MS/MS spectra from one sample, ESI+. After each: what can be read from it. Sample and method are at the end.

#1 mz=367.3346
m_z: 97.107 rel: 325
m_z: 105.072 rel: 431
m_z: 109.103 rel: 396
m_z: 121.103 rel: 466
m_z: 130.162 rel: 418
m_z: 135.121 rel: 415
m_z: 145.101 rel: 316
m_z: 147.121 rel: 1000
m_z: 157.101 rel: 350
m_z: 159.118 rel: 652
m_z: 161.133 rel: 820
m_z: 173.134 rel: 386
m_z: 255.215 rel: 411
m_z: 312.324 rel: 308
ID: Tentative composition C27H43+. Some main peaks are unassigned, so the spectrum may be mixed. RT 8.9 min.

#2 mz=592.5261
m_z: 97.106 rel: 75
m_z: 181.161 rel: 399
m_z: 273.221 rel: 96 id: C19H29O+
m_z: 278.250 rel: 240 id: C18H32NO+
m_z: 284.296 rel: 264 id: C18H38NO+
m_z: 290.248 rel: 1000 id: C19H32NO+
m_z: 291.250 rel: 225
m_z: 308.257 rel: 316 id: C19H34NO2+
m_z: 309.258 rel: 92
m_z: 376.359 rel: 100 id: C25H46NO+
m_z: 556.505 rel: 194 id: C37H66NO2+
m_z: 557.513 rel: 121
m_z: 590.465 rel: 75
m_z: 590.554 rel: 106
ID: Tentatively the lipid Cer 37:3;O3 (C37H69NO4, [M+H]+). RT 8.9 min.

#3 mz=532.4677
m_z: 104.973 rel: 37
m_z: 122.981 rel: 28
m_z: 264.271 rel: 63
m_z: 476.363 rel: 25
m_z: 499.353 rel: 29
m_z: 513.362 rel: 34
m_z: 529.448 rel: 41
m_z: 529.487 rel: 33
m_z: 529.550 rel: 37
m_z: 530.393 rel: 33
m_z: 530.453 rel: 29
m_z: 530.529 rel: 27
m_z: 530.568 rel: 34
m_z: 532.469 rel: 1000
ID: Tentative composition C34H62NO3+. This scan alone may not settle the call. RT 8.9 min.

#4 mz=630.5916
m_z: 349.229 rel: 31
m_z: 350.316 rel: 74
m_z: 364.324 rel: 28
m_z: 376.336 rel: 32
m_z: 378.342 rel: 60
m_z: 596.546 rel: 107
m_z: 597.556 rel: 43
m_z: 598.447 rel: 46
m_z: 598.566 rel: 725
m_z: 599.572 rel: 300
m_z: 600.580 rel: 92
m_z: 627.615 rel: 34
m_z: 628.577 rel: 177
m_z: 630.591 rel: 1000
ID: Reads as inorganic or metal-containing ion. RT 9.0 min.

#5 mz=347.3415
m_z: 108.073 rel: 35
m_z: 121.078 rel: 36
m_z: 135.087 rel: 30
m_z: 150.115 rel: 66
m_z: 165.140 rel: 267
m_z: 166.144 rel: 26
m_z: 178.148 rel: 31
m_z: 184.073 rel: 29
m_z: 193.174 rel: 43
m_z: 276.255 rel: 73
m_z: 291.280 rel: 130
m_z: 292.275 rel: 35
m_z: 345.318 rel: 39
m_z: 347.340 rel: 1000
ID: Precursor loses C4H8 to 291.280. Small ions: 165.140 C10H17N2+. Ranked ion formulas (unconfirmed): C23H43N2+ 0.15. RT 9.0 min.

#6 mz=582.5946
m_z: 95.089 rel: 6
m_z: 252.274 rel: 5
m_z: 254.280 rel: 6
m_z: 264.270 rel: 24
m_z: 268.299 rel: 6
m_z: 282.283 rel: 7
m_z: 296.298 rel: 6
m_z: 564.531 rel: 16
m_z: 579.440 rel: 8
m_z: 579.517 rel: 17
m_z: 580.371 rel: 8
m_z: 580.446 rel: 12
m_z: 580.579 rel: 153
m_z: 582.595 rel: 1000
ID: Ranked ion formulas (unconfirmed): C41H76N+ 0.27. RT 9.0 min.

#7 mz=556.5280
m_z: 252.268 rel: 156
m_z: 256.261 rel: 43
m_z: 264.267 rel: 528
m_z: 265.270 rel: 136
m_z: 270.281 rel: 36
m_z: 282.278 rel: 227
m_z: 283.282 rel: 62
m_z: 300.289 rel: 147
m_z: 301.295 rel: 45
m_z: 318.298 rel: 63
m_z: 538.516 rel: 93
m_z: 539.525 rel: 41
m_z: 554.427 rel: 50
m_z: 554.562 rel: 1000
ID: Composition C34H70NO4+; not identified further. RT 9.0 min.

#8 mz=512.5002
m_z: 109.103 rel: 73 id: C8H13+
m_z: 228.233 rel: 332 id: C14H30NO+
m_z: 229.239 rel: 61
m_z: 252.267 rel: 196 id: C17H34N+
m_z: 264.269 rel: 1000 id: C18H34N+
m_z: 265.272 rel: 229
m_z: 266.283 rel: 237 id: C18H36N+
m_z: 267.290 rel: 92
m_z: 282.280 rel: 143 id: C18H36NO+
m_z: 284.292 rel: 428 id: C18H38NO+
m_z: 285.296 rel: 89
m_z: 476.479 rel: 47 id: C32H62NO+
m_z: 494.489 rel: 291 id: C32H64NO2+
m_z: 495.502 rel: 97
ID: Likely the lipid Cer 32:0;O2 (C32H65NO3, [M+H]+). RT 9.1 min.

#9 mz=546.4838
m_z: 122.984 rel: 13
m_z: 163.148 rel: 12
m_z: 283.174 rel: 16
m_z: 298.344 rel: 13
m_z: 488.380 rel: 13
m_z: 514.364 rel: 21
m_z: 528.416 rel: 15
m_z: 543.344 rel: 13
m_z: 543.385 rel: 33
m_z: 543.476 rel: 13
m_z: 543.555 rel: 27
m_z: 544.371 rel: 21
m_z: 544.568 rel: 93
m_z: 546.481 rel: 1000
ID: Tentative composition C33H65NNaO3+. This scan alone may not settle the call. RT 9.1 min.

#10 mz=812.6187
m_z: 184.076 rel: 968
m_z: 185.079 rel: 102
m_z: 264.269 rel: 128 id: C18H34N+
m_z: 282.273 rel: 235
m_z: 300.297 rel: 89
m_z: 396.347 rel: 50 id: C24H46NO3+
m_z: 618.566 rel: 44
m_z: 636.585 rel: 322
m_z: 637.586 rel: 69
m_z: 654.553 rel: 45 id: C39H77NO4P+
m_z: 654.611 rel: 97
m_z: 655.574 rel: 42
m_z: 810.607 rel: 47
m_z: 812.621 rel: 1000 id: precursor
ID: Ion C46H87NO8P+, likely [M+H]+ of C46H86NO8P; structure open. Class: Glycerophospholipids. This scan alone may not settle the call. RT 9.2 min.

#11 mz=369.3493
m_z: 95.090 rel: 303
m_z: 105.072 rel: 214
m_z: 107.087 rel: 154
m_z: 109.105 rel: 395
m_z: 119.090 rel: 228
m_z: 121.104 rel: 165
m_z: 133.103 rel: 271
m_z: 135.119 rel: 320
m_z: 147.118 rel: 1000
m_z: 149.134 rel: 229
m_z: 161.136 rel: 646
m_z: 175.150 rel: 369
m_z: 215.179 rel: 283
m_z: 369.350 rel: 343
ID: Composition C27H45+; not identified further. This scan alone may not settle the call. RT 9.2 min.

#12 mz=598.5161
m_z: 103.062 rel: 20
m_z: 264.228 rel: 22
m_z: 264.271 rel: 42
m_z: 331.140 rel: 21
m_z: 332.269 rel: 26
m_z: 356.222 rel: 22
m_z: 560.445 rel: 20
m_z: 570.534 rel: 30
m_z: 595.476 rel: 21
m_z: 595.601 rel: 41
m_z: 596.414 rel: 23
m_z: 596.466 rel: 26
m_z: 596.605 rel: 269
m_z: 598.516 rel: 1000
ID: Composition C37H69NNaO3+; not identified further. Another ion of the same compound would help confirm this. RT 9.4 min.

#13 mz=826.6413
m_z: 184.082 rel: 33 id: C5H14NO6+
m_z: 264.271 rel: 45 id: C18H34N+
m_z: 282.281 rel: 71 id: C18H36NO+
m_z: 300.290 rel: 35 id: C18H38NO2+
m_z: 303.155 rel: 30
m_z: 646.605 rel: 35
m_z: 647.620 rel: 25
m_z: 650.605 rel: 55 id: C39H81NNaO4+
m_z: 664.572 rel: 33
m_z: 822.658 rel: 38
m_z: 823.638 rel: 40
m_z: 824.605 rel: 25
m_z: 824.644 rel: 37
m_z: 826.640 rel: 1000 id: precursor
ID: Likely the lipid HexCer 39:0;O4 (C45H89NO10, [M+Na]+). Another ion of the same compound would help confirm this. RT 9.4 min.

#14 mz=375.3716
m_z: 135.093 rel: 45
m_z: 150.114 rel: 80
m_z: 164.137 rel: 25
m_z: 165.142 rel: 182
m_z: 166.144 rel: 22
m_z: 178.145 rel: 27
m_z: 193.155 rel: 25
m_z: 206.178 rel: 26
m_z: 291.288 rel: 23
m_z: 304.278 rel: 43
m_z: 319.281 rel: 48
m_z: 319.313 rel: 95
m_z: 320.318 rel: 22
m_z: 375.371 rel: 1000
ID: Precursor loses C4H8 to 319.313. RT 9.5 min.

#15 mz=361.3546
m_z: 109.079 rel: 46
m_z: 122.083 rel: 25
m_z: 123.093 rel: 174 id: C7H11N2+
m_z: 124.097 rel: 26
m_z: 135.097 rel: 31
m_z: 151.125 rel: 127 id: C9H15N2+
m_z: 152.130 rel: 34
m_z: 165.141 rel: 31
m_z: 291.254 rel: 24
m_z: 291.281 rel: 24 id: C19H35N2+
m_z: 305.299 rel: 27
m_z: 319.308 rel: 60 id: C21H39N2+
m_z: 346.334 rel: 32
m_z: 361.355 rel: 1000 id: precursor
ID: Ion C24H45N2+, likely [M]+ of C24H45N2; structure open. This scan alone may not settle the call. RT 9.5 min.
Possible structures for C24H45N2 [M]+ (probability): 0.16 CCCCCCCCCCCCCCCCC[n+]1ccc(N(C)C)cc1 (in silico); 0.84 other

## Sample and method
Source given for the study: animalia
Acquired on: maXis
Preparation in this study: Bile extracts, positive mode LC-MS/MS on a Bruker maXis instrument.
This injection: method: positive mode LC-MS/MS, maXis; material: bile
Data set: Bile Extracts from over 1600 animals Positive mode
